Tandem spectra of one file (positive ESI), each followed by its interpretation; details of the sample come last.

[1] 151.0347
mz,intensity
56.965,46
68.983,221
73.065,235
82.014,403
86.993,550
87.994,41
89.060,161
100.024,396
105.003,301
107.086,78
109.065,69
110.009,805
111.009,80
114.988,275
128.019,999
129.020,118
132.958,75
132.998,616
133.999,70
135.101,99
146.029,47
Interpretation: Reads as magnesium adduct ion (MgC5H7N2O2+). A better scan would help confirm this. Retention 1.1 min.

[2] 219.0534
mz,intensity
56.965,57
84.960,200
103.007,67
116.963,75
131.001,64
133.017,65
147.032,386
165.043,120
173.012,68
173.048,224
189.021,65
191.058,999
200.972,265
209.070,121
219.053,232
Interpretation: Reads as calcium adduct ion (CaC8H14NO2Na+). Retention 1.1 min.

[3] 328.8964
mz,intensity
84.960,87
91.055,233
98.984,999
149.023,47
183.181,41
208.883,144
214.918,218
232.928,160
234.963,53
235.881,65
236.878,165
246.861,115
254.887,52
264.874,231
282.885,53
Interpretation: Reads as inorganic or metal-containing ion. Retention 1.1 min.

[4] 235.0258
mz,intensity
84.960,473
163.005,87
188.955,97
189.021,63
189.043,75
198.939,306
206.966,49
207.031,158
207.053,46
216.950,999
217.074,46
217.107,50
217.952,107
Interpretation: Reads as iron adduct ion (FeC7H15O5+). A better scan would help confirm this. Retention 1.1 min.

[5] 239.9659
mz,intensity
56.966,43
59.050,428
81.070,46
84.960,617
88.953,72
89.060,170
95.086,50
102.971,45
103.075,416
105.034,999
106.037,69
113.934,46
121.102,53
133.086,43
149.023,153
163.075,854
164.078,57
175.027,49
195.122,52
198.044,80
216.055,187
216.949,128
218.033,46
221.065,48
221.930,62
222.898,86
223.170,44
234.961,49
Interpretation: Reads as inorganic or metal-containing ion. A better scan would help confirm this. Retention 1.1 min.

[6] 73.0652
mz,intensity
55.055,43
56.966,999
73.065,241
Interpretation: Ion formula probably C4H9O+. May be an in-source fragment. Much of the strong signal is not assigned to this ion. Retention 1.1 min.

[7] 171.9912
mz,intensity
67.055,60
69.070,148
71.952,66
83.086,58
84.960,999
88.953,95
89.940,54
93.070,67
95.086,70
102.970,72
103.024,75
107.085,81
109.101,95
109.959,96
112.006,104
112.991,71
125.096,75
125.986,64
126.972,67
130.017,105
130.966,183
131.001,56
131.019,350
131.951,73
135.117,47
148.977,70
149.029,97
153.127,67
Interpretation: Reads as inorganic or metal-containing ion. A better scan would help confirm this. Retention 1.1 min.

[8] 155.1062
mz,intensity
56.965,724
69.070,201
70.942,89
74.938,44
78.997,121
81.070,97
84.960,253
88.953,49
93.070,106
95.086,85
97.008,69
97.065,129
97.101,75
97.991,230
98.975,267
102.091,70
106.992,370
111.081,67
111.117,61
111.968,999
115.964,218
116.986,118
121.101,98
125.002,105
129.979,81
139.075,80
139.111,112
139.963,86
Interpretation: Likely formula C9H14O2 ([M+H]+, ion C9H15O2+). Much of the strong signal is not assigned to this ion. Retention 1.1 min.

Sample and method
The study covers: Bacteria, Fungi
MS platform: Q Exactive Plus
Material: building material coupon swab
Setting: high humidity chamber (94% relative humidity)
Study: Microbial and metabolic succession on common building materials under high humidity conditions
